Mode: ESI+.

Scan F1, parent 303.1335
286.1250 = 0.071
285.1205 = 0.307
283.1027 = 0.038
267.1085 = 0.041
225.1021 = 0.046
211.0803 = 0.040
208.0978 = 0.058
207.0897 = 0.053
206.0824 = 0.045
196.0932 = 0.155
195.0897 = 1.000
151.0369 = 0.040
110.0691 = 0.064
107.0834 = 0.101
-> [M+H]+ of C16H18N2O4; best candidate, uncertain: Aspergillspin B, OCC(O)C(O)CC(O)c1nccc2c1[nH]c1ccccc12. Class: Harmala alkaloids. Observed at 2.8 min.
Possible structures for C16H18N2O4 [M+H]+ (probability): Aspergillspin B, OCC(O)C(O)CC(O)c1nccc2c1[nH]c1ccccc12: 0.62; other: 0.38
Peak assignments: 107.0834 C8H11+; 151.0369 C8H7O3+; 195.0897 C13H11N2+; 207.0897 C14H11N2+; 225.1021 C14H13N2O+; 267.1085 C16H15N2O2+; 285.1205 C16H17N2O3+

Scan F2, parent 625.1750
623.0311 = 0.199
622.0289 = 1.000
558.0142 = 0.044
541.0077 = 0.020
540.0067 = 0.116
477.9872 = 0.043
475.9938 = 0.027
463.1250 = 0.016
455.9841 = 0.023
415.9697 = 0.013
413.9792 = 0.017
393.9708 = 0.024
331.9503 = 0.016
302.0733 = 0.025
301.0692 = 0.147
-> Ion formula C28H33O16+; adduct and structure open. Some main peaks are unassigned, so the spectrum may be mixed. Observed at 2.8 min.

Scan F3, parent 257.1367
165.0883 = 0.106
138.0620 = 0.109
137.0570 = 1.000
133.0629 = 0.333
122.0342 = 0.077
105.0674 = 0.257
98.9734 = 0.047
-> [M+H]+ of C13H20O5; best candidate, uncertain: 2-[4-(3-Hydroxypropyl)-2-methoxyphenoxy]-1,3-propanediol, COc1cc(CCCO)ccc1OC(CO)CO. Observed at 3.1 min.
Possible structures for C13H20O5 [M+H]+ (probability): 2-[4-(3-Hydroxypropyl)-2-methoxyphenoxy]-1,3-propanediol, COc1cc(CCCO)ccc1OC(CO)CO: 0.63; other: 0.37
Peak assignments: 105.0674 C8H9+; 133.0629 C9H9O+; 137.0570 C8H9O2+; 165.0883 C10H13O2+

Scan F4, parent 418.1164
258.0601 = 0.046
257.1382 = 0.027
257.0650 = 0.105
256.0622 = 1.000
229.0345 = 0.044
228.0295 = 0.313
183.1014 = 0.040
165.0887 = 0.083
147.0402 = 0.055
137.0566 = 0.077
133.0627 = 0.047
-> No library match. Formula: undetermined. Neutral losses: C6H10O5 to 256.0622. Observed at 3.1 min.

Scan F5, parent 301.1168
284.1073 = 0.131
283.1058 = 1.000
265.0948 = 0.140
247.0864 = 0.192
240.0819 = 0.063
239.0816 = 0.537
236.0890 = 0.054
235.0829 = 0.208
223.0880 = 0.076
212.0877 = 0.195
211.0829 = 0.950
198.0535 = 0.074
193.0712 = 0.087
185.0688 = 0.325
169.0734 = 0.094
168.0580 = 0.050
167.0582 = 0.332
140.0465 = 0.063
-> [M+H]+ of C16H16N2O4; best candidate, uncertain: 3,4,5-trihydroxy-1-(9H-pyrido[3,4-b]indol-1-yl)pentan-1-one, O=C(CC(O)C(O)CO)c1nccc2c1[nH]c1ccccc12. Class: Harmala alkaloids. Observed at 3.1 min.
Possible structures for C16H16N2O4 [M+H]+ (probability): 3,4,5-trihydroxy-1-(9H-pyrido[3,4-b]indol-1-yl)pentan-1-one, O=C(CC(O)C(O)CO)c1nccc2c1[nH]c1ccccc12: 0.61; 3,4,5-trihydroxy-2-(9H-pyrido[3,4-b]indol-1-yl)pentanal, O=CC(c1nccc2c1[nH]c1ccccc12)C(O)C(O)CO: 0.03; other: 0.36
Peak assignments: 140.0465 C10H6N+; 167.0582 C11H7N2+; 169.0734 C11H9N2+; 185.0688 C11H9N2O+; 198.0535 C12H8NO2+; 211.0829 C13H11N2O+; 235.0829 C15H11N2O+; 247.0864 C16H11N2O+; 265.0948 C16H13N2O2+; 283.1058 C16H15N2O3+

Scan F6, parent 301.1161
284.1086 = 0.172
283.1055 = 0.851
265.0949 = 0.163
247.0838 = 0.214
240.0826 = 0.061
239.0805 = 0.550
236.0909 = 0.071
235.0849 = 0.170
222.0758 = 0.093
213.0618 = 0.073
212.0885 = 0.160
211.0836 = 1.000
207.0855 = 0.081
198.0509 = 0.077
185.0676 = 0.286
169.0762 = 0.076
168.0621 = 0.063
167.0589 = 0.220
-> Reads as calcium adduct ion (CaC7H23N3O7+). Observed at 3.1 min.

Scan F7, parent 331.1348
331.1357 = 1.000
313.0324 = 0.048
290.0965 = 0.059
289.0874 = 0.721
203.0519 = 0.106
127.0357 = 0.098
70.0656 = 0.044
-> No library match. Formula: undetermined. Neutral losses: C3H6 to 289.0874. Small ions: 70.0656 C4H8N+. Observed at 3.2 min.

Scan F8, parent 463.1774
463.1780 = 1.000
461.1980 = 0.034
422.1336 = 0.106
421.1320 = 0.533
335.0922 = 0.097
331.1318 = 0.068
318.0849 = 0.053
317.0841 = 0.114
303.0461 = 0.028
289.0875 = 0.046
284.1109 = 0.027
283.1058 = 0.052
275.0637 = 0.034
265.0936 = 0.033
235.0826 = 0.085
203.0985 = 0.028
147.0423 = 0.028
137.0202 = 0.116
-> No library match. Tentative formulas, best first: C25H27N4O3S+, score 0.09. Neutral losses: C5H8O4 to 331.1318. Observed at 3.2 min.

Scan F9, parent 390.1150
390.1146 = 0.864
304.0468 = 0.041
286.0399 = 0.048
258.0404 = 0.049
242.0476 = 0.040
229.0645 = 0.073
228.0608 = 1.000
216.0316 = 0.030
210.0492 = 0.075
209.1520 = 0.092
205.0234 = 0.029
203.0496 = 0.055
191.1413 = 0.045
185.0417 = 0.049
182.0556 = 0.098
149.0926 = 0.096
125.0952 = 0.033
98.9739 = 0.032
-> C17H21NNaO8+; most likely C17H21NO8 as [M+Na]+. No structure assigned. Class: Indoles and derivatives. Observed at 3.3 min.
Possible structures for C17H21NO8 [M+Na]+ (probability): O=C(O)C(Cc1c[nH]c2ccccc12)OC1OC(CO)C(O)C(O)C1O (in silico): 0.15; other: 0.85
Peak assignments: 149.0926 C8H14NaO+; 182.0556 C10H9NNaO+; 191.1413 C13H19O+; 203.0496 C6H12NaO6+; 210.0492 C11H9NNaO2+; 228.0608 C11H11NNaO3+; 390.1146 C17H21NNaO8+ (precursor)

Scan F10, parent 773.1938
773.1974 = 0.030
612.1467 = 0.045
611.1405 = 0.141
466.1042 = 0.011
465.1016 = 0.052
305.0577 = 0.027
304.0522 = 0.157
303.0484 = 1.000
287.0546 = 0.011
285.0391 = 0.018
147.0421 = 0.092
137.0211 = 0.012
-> C36H37O19+; most likely C36H37O19 as [M]+. No structure assigned. Class: Flavonoids. Observed at 3.7 min.
Peak assignments: 147.0421 C9H7O2+; 303.0484 C15H11O7+

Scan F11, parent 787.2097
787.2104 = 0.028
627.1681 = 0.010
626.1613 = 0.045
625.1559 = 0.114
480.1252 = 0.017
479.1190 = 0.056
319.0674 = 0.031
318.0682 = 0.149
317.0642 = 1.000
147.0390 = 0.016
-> Tentatively Petunidin 3-(6''-p-coumarylglucoside)-5-glucoside, COc1cc(-c2[o+]c3cc(O)cc(OC4OC(CO)C(O)C(O)C4O)c3cc2OC2OC(COC(=O)C=Cc3ccc(O)cc3)C(O)C(O)C2O)cc(O)c1O or a related isomer (C37H39O19, [M]+). Class: Flavonoids. Observed at 3.8 min.
Possible structures for C37H39O19 [M]+ (probability): Petunidin 3-(6''-p-coumarylglucoside)-5-glucoside, COc1cc(-c2[o+]c3cc(O)cc(OC4OC(CO)C(O)C(O)C4O)c3cc2OC2OC(COC(=O)C=Cc3ccc(O)cc3)C(O)C(O)C2O)cc(O)c1O: 0.29; COc1cc(-c2[o+]c3cc(O)cc(OC4OC(CO)C(O)C(O)C4O)c3cc2OC2OC(CO)C(OC(=O)C=Cc3ccc(O)cc3)C(O)C2O)cc(O)c1O: 0.07; other: 0.64
Peak assignments: 317.0642 C16H13O7+; 479.1190 C15H27O17+

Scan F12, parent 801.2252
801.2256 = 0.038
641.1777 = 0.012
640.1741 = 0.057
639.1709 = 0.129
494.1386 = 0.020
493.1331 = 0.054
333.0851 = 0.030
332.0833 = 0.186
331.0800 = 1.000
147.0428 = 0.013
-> Tentatively COc1cc(-c2[o+]c3cc(O)cc(OC4OC(COC(=O)C=Cc5ccc(O)cc5)C(O)C(O)C4O)c3cc2OC2OC(CO)C(O)C(O)C2O)cc(OC)c1O or a related isomer (C38H41O19, [M]+). Class: Flavonoids. Observed at 3.9 min.
Possible structures for C38H41O19 [M]+ (probability): COc1cc(-c2[o+]c3cc(O)cc(OC4OC(CO)C(O)C(O)C4O)c3cc2OC2OC(COC(=O)C=Cc3ccc(O)cc3)C(O)C(O)C2O)cc(OC)c1O: 0.17; COc1cc(-c2[o+]c3cc(O)cc(OC4OC(COC(=O)C=Cc5ccc(O)cc5)C(O)C(O)C4O)c3cc2OC2OC(CO)C(O)C(O)C2O)cc(OC)c1O: 0.10; other: 0.73
Peak assignments: 331.0800 C17H15O7+

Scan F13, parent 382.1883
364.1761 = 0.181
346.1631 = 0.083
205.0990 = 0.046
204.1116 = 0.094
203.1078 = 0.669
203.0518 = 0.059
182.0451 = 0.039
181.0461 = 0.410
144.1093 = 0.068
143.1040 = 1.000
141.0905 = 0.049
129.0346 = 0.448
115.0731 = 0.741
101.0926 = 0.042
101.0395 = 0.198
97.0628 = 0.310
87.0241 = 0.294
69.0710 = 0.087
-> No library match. Tentative formulas, best first: C16H32NO7S+, score 0.34. Neutral losses: H2O to 364.1761. Observed at 3.9 min.

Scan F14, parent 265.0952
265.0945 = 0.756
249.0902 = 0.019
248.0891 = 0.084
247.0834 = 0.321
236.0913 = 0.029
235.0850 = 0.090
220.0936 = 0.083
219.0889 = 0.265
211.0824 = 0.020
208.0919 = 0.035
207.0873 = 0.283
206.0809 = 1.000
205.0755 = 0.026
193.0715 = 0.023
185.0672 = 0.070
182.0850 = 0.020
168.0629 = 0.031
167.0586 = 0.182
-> Likely Perlolyrine, OCc1ccc(-c2nccc3c2[nH]c2ccccc23)o1 (C16H12N2O2, [M+H]+). Observed at 4.0 min.
Possible structures for C16H12N2O2 [M+H]+ (probability): Perlolyrine, OCc1ccc(-c2nccc3c2[nH]c2ccccc23)o1: 0.74; other: 0.26
Peak assignments: 167.0586 C11H7N2+ (piece *c1nccc2c1[nH]c1ccccc12); 185.0672 C11H9N2O+; 219.0889 C15H11N2+; 235.0850 C15H11N2O+; 247.0834 C16H11N2O+; 265.0945 C16H13N2O2+ (precursor)

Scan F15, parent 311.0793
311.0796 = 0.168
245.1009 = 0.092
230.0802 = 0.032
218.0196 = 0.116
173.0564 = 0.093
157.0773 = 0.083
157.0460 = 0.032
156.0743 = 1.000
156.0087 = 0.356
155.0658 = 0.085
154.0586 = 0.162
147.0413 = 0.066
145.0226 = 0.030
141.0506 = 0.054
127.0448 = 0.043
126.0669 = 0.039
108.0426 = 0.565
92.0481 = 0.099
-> Likely Sulfadimethoxine, COc1cc(NS(=O)(=O)c2ccc(N)cc2)nc(OC)n1 (C12H14N4O4S, [M+H]+). Class: Benzene and substituted derivatives. Observed at 4.4 min.
Possible structures for C12H14N4O4S [M+H]+ (probability): Sulfadimethoxine, COc1cc(NS(=O)(=O)c2ccc(N)cc2)nc(OC)n1: 0.78; sulphamoprine, COc1cc(OC)nc(NS(=O)(=O)c2ccc(N)cc2)n1: 0.09; Sulfadoxine, COc1ncnc(NS(=O)(=O)c2ccc(N)cc2)c1OC: 0.05; other: 0.08
Peak assignments: 92.0481 C6H6N+ (piece *c1ccc(N)cc1); 108.0426 C6H6NO+; 154.0586 C6H8N3O2+ (piece *Nc1cc(OC)nc(OC)n1); 156.0087 C6H6NO2S+ (piece *S(=O)(=O)c1ccc(N)cc1); 156.0743 C6H10N3O2+ (piece *Nc1cc(OC)nc(OC)n1); 245.1009 C12H13N4O2+; 311.0796 C12H15N4O4S+ (precursor)

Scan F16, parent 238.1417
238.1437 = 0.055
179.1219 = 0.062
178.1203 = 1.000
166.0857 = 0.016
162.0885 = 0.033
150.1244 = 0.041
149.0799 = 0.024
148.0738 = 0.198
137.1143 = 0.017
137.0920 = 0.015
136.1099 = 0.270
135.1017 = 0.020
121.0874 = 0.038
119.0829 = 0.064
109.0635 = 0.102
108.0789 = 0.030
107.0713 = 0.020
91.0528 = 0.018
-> C13H20NO3+; most likely C13H19NO3 as [M+H]+. No structure assigned. Observed at 5.5 min.
Peak assignments: 109.0635 C7H9O+; 119.0829 C9H11+; 136.1099 C9H14N+; 148.0738 C9H10NO+; 178.1203 C11H16NO+; 238.1437 C13H20NO3+ (precursor)

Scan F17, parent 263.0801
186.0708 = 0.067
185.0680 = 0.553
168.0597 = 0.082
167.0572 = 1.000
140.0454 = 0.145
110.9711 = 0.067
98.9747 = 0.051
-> [M+H]+ of C16H10N2O2; best candidate, uncertain: furan-2-yl(9H-pyrido[3,4-b]indol-1-yl)methanone, O=C(c1ccco1)c1nccc2c1[nH]c1ccccc12. Observed at 6.4 min.
Possible structures for C16H10N2O2 [M+H]+ (probability): furan-2-yl(9H-pyrido[3,4-b]indol-1-yl)methanone, O=C(c1ccco1)c1nccc2c1[nH]c1ccccc12: 0.65; furan-2-yl(pyrrolo[1,2-a]quinoxalin-4-yl)methanone, O=C(c1ccco1)c1nc2ccccc2n2cccc12: 0.03; other: 0.32
Peak assignments: 167.0572 C11H7N2+

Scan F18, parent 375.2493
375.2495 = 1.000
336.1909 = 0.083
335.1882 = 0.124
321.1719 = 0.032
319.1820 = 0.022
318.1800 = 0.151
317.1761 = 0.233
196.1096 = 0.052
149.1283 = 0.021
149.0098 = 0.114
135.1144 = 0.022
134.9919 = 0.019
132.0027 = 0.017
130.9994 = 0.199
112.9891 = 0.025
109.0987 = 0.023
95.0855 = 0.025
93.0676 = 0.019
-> Ion formula C21H36NaO4+; adduct and structure open. This ion alone may not settle the call. Observed at 7.7 min.

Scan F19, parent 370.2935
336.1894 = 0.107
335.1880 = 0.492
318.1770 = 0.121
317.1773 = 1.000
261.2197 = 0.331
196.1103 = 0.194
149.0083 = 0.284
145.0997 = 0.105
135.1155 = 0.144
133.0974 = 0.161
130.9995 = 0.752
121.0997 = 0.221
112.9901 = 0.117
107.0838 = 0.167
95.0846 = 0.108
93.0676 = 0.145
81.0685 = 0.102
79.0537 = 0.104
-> Ion formula C21H40NO4+; adduct and structure open. Some main peaks are unassigned, so the spectrum may be mixed. Observed at 7.8 min.

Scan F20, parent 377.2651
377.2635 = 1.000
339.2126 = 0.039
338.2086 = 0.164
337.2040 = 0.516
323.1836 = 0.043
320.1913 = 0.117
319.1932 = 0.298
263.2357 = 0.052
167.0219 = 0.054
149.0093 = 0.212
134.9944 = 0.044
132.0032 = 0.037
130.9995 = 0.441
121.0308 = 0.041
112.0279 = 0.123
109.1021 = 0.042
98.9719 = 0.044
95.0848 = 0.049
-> Ion formula C21H38NaO4+; adduct and structure open. This ion alone may not settle the call. Some main peaks are unassigned, so the spectrum may be mixed. Observed at 8.0 min.

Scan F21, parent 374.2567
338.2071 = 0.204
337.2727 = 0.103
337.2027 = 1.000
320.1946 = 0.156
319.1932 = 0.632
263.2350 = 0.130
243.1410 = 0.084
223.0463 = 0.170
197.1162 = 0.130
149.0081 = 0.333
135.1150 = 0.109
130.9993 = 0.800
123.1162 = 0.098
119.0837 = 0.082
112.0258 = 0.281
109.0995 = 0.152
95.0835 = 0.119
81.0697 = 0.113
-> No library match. Formula: undetermined. Small ions: 123.1162 C9H15+, 81.0697 C6H9+. Observed at 8.1 min.

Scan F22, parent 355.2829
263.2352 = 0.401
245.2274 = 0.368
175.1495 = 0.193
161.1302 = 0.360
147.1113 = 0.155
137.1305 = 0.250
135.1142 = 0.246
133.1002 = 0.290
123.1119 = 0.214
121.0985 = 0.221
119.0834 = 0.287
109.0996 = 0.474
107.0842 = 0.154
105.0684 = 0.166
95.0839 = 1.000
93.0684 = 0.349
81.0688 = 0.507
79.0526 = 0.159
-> C21H39O4+; most likely C21H38O4 as [M+H]+. No structure assigned. Observed at 8.1 min.
Peak assignments: 79.0526 C6H7+; 81.0688 C6H9+; 93.0684 C7H9+; 95.0839 C7H11+; 105.0684 C8H9+; 107.0842 C8H11+; 109.0996 C8H13+; 119.0834 C9H11+; 121.0985 C9H13+; 133.1002 C10H13+; 135.1142 C10H15+; 137.1305 C10H17+; 161.1302 C12H17+; 263.2352 C18H31O+

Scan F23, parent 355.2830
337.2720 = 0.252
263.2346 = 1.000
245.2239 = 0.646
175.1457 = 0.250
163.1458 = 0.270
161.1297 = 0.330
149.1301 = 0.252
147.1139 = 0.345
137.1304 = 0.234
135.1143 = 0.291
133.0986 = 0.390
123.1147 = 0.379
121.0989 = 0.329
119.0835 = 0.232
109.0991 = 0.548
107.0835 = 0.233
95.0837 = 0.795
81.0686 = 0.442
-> C21H39O4+; most likely C21H38O4 as [M+H]+. No structure assigned. Observed at 8.1 min.
Peak assignments: 81.0686 C6H9+; 95.0837 C7H11+; 107.0835 C8H11+; 109.0991 C8H13+; 119.0835 C9H11+; 121.0989 C9H13+; 123.1147 C9H15+; 133.0986 C10H13+; 135.1143 C10H15+; 137.1304 C10H17+; 147.1139 C11H15+; 149.1301 C11H17+; 161.1297 C12H17+; 163.1458 C12H19+; 175.1457 C13H19+; 245.2239 C18H29+; 263.2346 C18H31O+; 337.2720 C21H37O3+

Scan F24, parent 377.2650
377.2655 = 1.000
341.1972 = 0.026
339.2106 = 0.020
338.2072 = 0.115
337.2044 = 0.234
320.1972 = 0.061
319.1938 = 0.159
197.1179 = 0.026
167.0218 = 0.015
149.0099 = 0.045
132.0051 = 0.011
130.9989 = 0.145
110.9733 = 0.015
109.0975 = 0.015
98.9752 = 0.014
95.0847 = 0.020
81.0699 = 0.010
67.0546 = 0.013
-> Ion formula C21H38NaO4+; adduct and structure open. This ion alone may not settle the call. Observed at 8.2 min.

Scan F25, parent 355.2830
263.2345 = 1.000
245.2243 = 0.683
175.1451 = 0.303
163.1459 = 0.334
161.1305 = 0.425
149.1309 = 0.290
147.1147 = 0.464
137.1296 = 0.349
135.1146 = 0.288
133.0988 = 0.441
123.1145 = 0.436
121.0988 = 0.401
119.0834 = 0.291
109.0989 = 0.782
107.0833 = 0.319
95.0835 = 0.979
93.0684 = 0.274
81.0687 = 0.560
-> C21H39O4+; most likely C21H38O4 as [M+H]+. No structure assigned. Observed at 8.2 min.
Peak assignments: 81.0687 C6H9+; 93.0684 C7H9+; 95.0835 C7H11+; 107.0833 C8H11+; 109.0989 C8H13+; 119.0834 C9H11+; 121.0988 C9H13+; 123.1145 C9H15+; 133.0988 C10H13+; 135.1146 C10H15+; 137.1296 C10H17+; 147.1147 C11H15+; 149.1309 C11H17+; 161.1305 C12H17+; 163.1459 C12H19+; 175.1451 C13H19+; 245.2243 C18H29+; 263.2345 C18H31O+

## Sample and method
Source given for the study: food metagenome
MS platform: maXis
Sample metadata: setting: solid material, frozen; method: C18 reverse phase UHPLC, ESI positive, Bruker maXis impact HD; food category: food_source_plant; material: Jelly_all_flavors; extract: ethanol-water (19:1)
Title: GFOP - Food - Beverage - Data set 1
Repository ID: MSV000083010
